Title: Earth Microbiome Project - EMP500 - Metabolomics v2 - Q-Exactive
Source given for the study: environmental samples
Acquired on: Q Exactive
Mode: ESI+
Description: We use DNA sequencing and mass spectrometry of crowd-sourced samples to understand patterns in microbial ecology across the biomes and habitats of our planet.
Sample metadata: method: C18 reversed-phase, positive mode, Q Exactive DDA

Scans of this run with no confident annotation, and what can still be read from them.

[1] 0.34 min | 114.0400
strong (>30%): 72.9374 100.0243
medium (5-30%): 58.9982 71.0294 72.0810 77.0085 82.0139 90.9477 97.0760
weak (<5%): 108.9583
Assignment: Reads as magnesium adduct ion (MgC3H8NO2+).

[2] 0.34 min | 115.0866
strong (>30%): 55.0547 [C4H7+ loss of CH4N2O] 55.9349 70.0654 [C4H8N+ loss of CH3NO] 71.0294 72.0811 [C4H10N+ loss of HNCO] 98.0601 [C5H8NO+ loss of NH3] 101.0251 115.0867 [precursor]
medium (5-30%): 78.0093 83.0145
Assignment: Likely formula C5H10N2O ([M+H]+, ion C5H11N2O+). This scan alone may not settle the call.
Ranked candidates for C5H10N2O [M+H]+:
pyrrolidine-1-carboxamide, NC(=O)N1CCCC1 36%
1,3-diazepan-2-one, O=C1NCCCCN1 10%
not listed 54%

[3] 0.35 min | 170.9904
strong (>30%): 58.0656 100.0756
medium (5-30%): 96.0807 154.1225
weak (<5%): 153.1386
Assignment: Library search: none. No formula scored well.

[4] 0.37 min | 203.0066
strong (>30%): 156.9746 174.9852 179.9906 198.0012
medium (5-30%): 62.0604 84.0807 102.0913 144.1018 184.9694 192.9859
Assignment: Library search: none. No formula scored well.

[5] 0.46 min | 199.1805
strong (>30%): 128.1069 [C7H14NO+ loss of C4H9N] 199.1805 [precursor]
medium (5-30%): 84.9597 153.1025
weak (<5%): 70.0654 [C4H8N+ loss of C7H15NO] 83.9897 126.0912 [C7H12NO+ loss of C4H11N] 126.1166 181.0964
Assignment: Best ion formula, uncertain: C11H23N2O+.

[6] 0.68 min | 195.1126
strong (>30%): 70.0654 [C4H8N+ loss of C6H7NO2] 195.1135 [precursor]
medium (5-30%): 58.0656 [C3H8N+ loss of C7H7NO2] 98.0599 [C5H8NO+ loss of C5H7NO] 113.9639 118.9112 135.0438 [C8H7O2+ loss of C2H8N2] 136.0470
weak (<5%): 83.9811 148.0312
Assignment: Tentatively O=C1C2CCCN2C(=O)C2CCCN12 or a related isomer (C10H14N2O2, [M+H]+).
Ranked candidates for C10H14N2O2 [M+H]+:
O=C1C2CCCN2C(=O)C2CCCN12 61%
not listed 39%

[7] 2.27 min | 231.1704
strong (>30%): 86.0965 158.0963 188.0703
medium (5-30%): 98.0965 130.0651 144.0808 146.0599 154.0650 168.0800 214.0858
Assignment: Likely formula C11H22N2O3 ([M+H]+, ion C11H23N2O3+). Some main peaks are unassigned, so the spectrum may be mixed.

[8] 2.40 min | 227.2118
strong (>30%): 156.1383 [C9H18NO+ loss of C4H9N] 227.2116 [precursor]
medium (5-30%): 90.9764
Assignment: Likely formula C13H26N2O ([M+H]+, ion C13H27N2O+).
Ranked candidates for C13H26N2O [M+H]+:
CCCCCC(=O)NCCCN1CCCC1 (in silico) 14%
not listed 86%

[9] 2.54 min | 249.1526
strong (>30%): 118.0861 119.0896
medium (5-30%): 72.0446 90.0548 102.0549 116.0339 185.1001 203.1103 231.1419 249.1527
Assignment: Ion formula C11H22NO5+; adduct and structure open. What was isolated is the M+1 isotope of that ion.

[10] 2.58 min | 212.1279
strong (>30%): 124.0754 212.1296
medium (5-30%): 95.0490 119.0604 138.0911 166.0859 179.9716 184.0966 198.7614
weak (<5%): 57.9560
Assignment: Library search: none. Candidate ion formulas, none certain: C11H18NO3+ 0.86. Top candidate: [M+H]+ of C11H17NO3. If C11H18NO3+: peaks explained: 184.0966 C9H14NO3+, 166.0859 C9H12NO2+, 138.0911 C8H12NO+, 124.0754 C7H10NO+, 95.0490 C6H7O+. Neutral losses: C2H4 to 184.0966, C2H6O to 166.0859.

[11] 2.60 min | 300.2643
strong (>30%): 128.1068 [C7H14NO+ loss of C9H20N2O] 142.1224 [C8H16NO+ loss of C8H18N2O] 143.0943 300.2642 [precursor]
medium (5-30%): 123.1164 [C9H15+ loss of C7H19N3O2] 159.0649 193.1384 202.1068 216.1233 250.1544
Assignment: Ion formula C16H34N3O2+; adduct and structure open. This scan alone may not settle the call.

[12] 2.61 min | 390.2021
strong (>30%): 96.0807 [C6H10N+] 162.0910 [C10H12NO+] 259.1440 [C15H19N2O2+ loss of C5H9NO3] 293.1498 [C15H21N2O4+ loss of C5H7NO] 390.2011 [precursor]
medium (5-30%): 70.0654 [C4H8N+] 130.0859 [C6H12NO2+] 136.0754 [C8H10NO+] 147.0437 [C9H7O2+] 199.2514
Assignment: Best ion formula, uncertain: C20H28N3O5+.

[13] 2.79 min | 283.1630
strong (>30%): 182.1149 [C8H17NNaO2+ loss of C4H7NO2] 239.1364 [C10H20N2NaO3+ loss of C2H4O] 283.1627 [precursor]
weak (<5%): 202.0280 242.2577
Assignment: Likely formula C12H24N2O4 ([M+Na]+, ion C12H24N2NaO4+). Likely class: Carboxylic acids and derivatives.

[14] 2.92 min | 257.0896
strong (>30%): 70.0654 [C4H8N+ loss of C8H6NNaO3] 257.0894 [precursor]
medium (5-30%): 86.0964 144.1017
weak (<5%): 160.1329 183.1488
Assignment: [M+Na]+ of C12H14N2O3; best candidate, uncertain: 4-(2-hydroxyethyl)-6,7-dimethyl-1H-quinoxaline-2,3-dione, Cc1cc2[nH]c(=O)c(=O)n(CCO)c2cc1C. Another ion of the same compound would help confirm this.

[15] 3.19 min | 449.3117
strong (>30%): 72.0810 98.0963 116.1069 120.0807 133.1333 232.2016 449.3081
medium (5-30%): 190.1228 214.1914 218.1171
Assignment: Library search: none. Candidate ion formulas, none certain: C24H41N4O4+ 0.62. Top candidate: [M+H]+ of C24H40N4O4. If C24H41N4O4+: fragment formulas: 232.2016 C11H26N3O2+, 218.1171 C13H16NO2+, 214.1914 C11H24N3O+, 190.1228 C12H16NO+, 133.1333 C6H17N2O+, 120.0807 C8H10N+, 116.1069 C6H14NO+, 98.0963 C6H12N+, 72.0810 C4H10N+.

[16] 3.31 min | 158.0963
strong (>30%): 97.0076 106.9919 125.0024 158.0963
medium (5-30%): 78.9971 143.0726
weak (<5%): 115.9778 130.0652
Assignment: Ion formula C11H12N+; adduct and structure open. Another ion of the same compound would help confirm this. Some main peaks are unassigned, so the spectrum may be mixed.

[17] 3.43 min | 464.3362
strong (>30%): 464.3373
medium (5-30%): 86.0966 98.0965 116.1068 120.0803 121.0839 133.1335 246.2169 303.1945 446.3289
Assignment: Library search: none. No formula scored well. Fragments with one fitting formula: 133.1335 C6H17N2O+, 120.0803 C8H10N+, 116.1068 C6H14NO+, 98.0965 C6H12N+, 86.0966 C5H12N+.

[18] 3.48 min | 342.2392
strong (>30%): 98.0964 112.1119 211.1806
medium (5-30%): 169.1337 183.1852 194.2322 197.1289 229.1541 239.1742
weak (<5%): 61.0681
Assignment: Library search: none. Candidate ion formulas, none certain: C17H32N3O4+ 0.20. Fragments with one fitting formula: 169.1337 C9H17N2O+, 112.1119 C7H14N+, 98.0964 C6H12N+.

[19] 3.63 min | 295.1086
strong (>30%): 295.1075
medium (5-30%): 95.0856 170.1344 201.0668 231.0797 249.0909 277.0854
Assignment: Ion formula C12H20N2NaO3S+; adduct and structure open. Another ion of the same compound would help confirm this.

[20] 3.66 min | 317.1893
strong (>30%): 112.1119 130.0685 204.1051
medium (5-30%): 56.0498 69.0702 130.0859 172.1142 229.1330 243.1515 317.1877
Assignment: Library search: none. Candidate ion formulas, none certain: C15H29N2O3S+ 0.80. Top candidate: [M+H]+ of C15H28N2O3S. If C15H29N2O3S+: fragment formulas: 243.1515 C12H23N2OS+, 204.1051 C9H18NO2S+, 130.0859 C6H12NO2+, 130.0685 C6H12NS+, 112.1119 C7H14N+, 69.0702 C5H9+, 56.0498 C3H6N+.

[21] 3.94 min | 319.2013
strong (>30%): 98.0964 [C6H12N+] 146.0963 [C10H12N+ loss of C8H15NO3] 220.1331 [C13H18NO2+ loss of C5H9NO]
medium (5-30%): 81.0701 [C6H9+] 120.0807 [C8H10N+ loss of C10H17NO3] 245.1651 [C15H21N2O+ loss of C3H6O2] 319.2013 [precursor]
weak (<5%): 72.0810 174.1279 194.1177
Assignment: Likely formula C18H26N2O3 ([M+H]+, ion C18H27N2O3+).

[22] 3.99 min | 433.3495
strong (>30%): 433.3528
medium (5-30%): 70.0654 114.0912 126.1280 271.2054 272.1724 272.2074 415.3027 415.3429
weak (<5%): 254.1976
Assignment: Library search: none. No formula scored well. Fragments with one fitting formula: 126.1280 C8H16N+, 114.0912 C6H12NO+, 70.0654 C4H8N+.

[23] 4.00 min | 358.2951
strong (>30%): 98.0963 [C6H12N+] 358.2950 [precursor]
medium (5-30%): 81.0699 [C6H9+] 158.0961 [C11H12N+] 185.1070 216.1018 259.1440 284.1763 322.2733 [C20H36NO2+ loss of 2 H2O] 340.2847 [C20H38NO3+ loss of H2O]
Assignment: Best ion formula, uncertain: C20H40NO4+.

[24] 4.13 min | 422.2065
strong (>30%): 158.0963 [C11H12N+] 162.0914 [C10H12NO+] 185.1072 [C12H13N2+]
medium (5-30%): 85.0396 [C3H5N2O+] 168.0811 [C12H10N+] 216.1017 [C13H14NO2+] 242.1173 [C15H16NO2+ loss of C9H12N2O2] 259.1449 [C15H19N2O2+ loss of C9H9NO2] 348.1693 422.2084 [precursor]
Assignment: Likely formula C24H27N3O4 ([M+H]+, ion C24H28N3O4+). This scan alone may not settle the call.
Ranked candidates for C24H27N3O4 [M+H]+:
O=C(Cc1ccccc1)NCCCCC(NC(=O)Cc1c[nH]c2ccccc12)C(=O)O (in silico) 13%
not listed 87%

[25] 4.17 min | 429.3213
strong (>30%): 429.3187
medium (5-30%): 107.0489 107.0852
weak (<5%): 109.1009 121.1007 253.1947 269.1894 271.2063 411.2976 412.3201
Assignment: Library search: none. Candidate ion formulas, none certain: C25H41N4O2+ 0.08. Fragments with one fitting formula: 109.1009 C8H13+, 107.0852 C8H11+, 107.0489 C7H7O+.

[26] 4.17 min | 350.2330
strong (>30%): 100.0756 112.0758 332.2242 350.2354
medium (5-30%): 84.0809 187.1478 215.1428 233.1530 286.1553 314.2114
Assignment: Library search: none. No formula scored well. Neutral losses: 2 H2O to 314.2114. Fragments with one fitting formula: 112.0758 C6H10NO+, 100.0756 C5H10NO+, 84.0809 C5H10N+.

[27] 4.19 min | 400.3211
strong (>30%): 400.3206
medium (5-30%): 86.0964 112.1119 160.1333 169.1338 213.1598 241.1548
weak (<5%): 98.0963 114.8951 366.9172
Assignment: Best ion formula, uncertain: C26H42NO2+. Another ion of the same compound would help confirm this.

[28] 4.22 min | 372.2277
strong (>30%): 112.1120 [C7H14N+] 158.0964 [C11H12N+] 185.1071 [C12H13N2+ loss of C9H17NO3] 216.1021 [C13H14NO2+ loss of C8H16N2O] 259.1440 [C15H19N2O2+ loss of C6H11NO] 372.2261 [precursor]
medium (5-30%): 56.0499 [C3H6N+] 130.0650 [C9H8N+] 168.0805 [C12H10N+] 298.1902
Assignment: Best ion formula, uncertain: C21H30N3O3+.

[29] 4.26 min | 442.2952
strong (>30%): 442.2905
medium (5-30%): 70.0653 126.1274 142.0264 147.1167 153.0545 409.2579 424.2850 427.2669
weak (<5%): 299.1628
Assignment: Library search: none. Candidate ion formulas, none certain: C27H40NO4+ 0.97. If C27H40NO4+: fragments: 424.2850 C27H38NO3+, 153.0545 C8H9O3+, 147.1167 C11H15+, 126.1274 C8H16N+, 70.0653 C4H8N+. Neutral losses: H2O to 424.2850.

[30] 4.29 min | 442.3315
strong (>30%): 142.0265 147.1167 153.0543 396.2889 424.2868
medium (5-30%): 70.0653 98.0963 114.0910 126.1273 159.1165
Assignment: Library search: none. No formula scored well. Neutral losses: C2H6O to 396.2889. Fragments with one fitting formula: 159.1165 C12H15+, 153.0543 C8H9O3+, 147.1167 C11H15+, 126.1273 C8H16N+, 114.0910 C6H12NO+, 98.0963 C6H12N+, 70.0653 C4H8N+.

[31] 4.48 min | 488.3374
strong (>30%): 488.3379 [precursor]
medium (5-30%): 74.0603 [C3H8NO+] 110.0602 [C6H8NO+] 271.1696 [C18H23O2+] 271.2065 [C19H27O+] 299.1634 [C19H23O3+ loss of C10H23NO2] 345.2086 410.3053 [C27H40NO2+ loss of C2H6O3] 428.3162 [C27H42NO3+ loss of C2H4O2] 470.3281
Assignment: Best ion formula, uncertain: C29H46NO5+. Likely class: Steroids and steroid derivatives.

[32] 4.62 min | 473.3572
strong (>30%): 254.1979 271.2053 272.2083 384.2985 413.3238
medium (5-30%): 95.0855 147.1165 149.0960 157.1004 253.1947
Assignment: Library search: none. No formula scored well. Fragments with one fitting formula: 149.0960 C10H13O+, 147.1165 C11H15+, 95.0855 C7H11+.

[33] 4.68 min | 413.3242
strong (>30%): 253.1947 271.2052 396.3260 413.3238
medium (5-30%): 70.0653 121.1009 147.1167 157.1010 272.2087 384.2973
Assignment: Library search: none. No formula scored well. Fragments with one fitting formula: 157.1010 C12H13+, 147.1167 C11H15+, 70.0653 C4H8N+.

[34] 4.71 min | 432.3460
strong (>30%): 118.0497 [C4H8NO3+] 432.3476 [precursor]
medium (5-30%): 70.0652 [C4H8N+] 72.0445 [C3H6NO+] 253.1947 255.2111 [C19H27+ loss of C8H19NO3] 271.2057 [C19H27O+ loss of C8H19NO2] 272.2101 273.2220 [C19H29O+ loss of C8H17NO2] 414.3388
Assignment: Ion formula C27H46NO3+; adduct and structure open. Likely class: Steroids and steroid derivatives. This scan alone may not settle the call.
